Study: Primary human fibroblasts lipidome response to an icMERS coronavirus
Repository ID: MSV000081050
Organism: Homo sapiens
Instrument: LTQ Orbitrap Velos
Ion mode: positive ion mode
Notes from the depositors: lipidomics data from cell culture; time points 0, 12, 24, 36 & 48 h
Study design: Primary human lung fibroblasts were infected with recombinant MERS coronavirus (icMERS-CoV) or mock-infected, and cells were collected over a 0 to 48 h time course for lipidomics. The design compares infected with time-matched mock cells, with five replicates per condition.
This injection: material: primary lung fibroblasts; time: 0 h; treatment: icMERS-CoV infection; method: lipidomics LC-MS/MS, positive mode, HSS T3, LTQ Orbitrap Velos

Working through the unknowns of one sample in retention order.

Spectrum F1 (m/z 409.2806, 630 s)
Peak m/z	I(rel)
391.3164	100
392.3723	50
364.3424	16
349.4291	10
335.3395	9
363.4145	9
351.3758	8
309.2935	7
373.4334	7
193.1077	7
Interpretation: Best ion formula, uncertain: C21H37N4O4+. This ion alone may not settle the call. Some main peaks are unassigned, so the spectrum may be mixed.

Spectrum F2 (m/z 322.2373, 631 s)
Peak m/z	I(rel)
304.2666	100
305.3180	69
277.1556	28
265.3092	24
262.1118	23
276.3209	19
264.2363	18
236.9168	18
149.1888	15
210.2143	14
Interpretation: Best ion formula, uncertain: C19H32NO3+. Some main peaks are unassigned, so the spectrum may be mixed.

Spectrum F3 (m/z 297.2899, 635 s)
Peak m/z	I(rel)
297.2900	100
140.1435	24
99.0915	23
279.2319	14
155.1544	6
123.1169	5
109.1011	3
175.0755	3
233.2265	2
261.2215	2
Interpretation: Likely formula C18H36N2O ([M+H]+, ion C18H37N2O+). Confidence 0.85.
Peaks:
99.0915 C5H11N2+ (loss of C13H26O)
109.1011 C8H13+ (loss of C10H24N2O)
123.1169 C9H15+ (loss of C9H22N2O)
140.1435 C9H18N+ (loss of C9H19NO)
155.1544 C9H19N2+ (loss of C9H18O)
233.2265 C17H29+ (loss of CH8N2O)
297.2900 C18H37N2O+ (precursor)
Structure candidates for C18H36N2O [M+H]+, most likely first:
N-(2,2,6,6-tetramethylpiperidin-4-yl)nonanamide, CCCCCCCCC(=O)NC1CC(C)(C)NC(C)(C)C1: 16%
CC1(C)CC(OC2CC(C)(C)NC(C)(C)C2)CC(C)(C)N1: 14%
CC1(C)CCCC(C)(C)N1N1C(C)(C)CC(O)CC1(C)C: 10%
not listed: 60%

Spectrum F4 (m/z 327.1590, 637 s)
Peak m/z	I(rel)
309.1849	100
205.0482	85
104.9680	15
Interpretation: Composition C20H23O4+; not identified further. This scan alone may not settle the call. Some main peaks are unassigned, so the spectrum may be mixed.

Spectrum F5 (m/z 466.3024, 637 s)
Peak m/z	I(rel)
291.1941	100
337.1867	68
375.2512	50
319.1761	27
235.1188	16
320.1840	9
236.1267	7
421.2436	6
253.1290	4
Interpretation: Unassigned.

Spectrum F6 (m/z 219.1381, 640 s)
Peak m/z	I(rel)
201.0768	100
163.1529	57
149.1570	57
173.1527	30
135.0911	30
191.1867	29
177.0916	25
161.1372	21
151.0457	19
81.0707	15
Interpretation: Best ion formula, uncertain: C14H19O2+. This scan alone may not settle the call. Some main peaks are unassigned, so the spectrum may be mixed.

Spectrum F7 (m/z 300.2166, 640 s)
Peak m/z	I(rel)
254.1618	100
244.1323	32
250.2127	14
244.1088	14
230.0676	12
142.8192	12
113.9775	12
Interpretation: Composition C16H30NO4+; not identified further. This scan alone may not settle the call.

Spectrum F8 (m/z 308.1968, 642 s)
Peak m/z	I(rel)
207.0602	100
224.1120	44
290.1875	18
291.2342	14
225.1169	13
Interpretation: Composition C16H26N3O3+; not identified further. This scan alone may not settle the call. Some main peaks are unassigned, so the spectrum may be mixed.
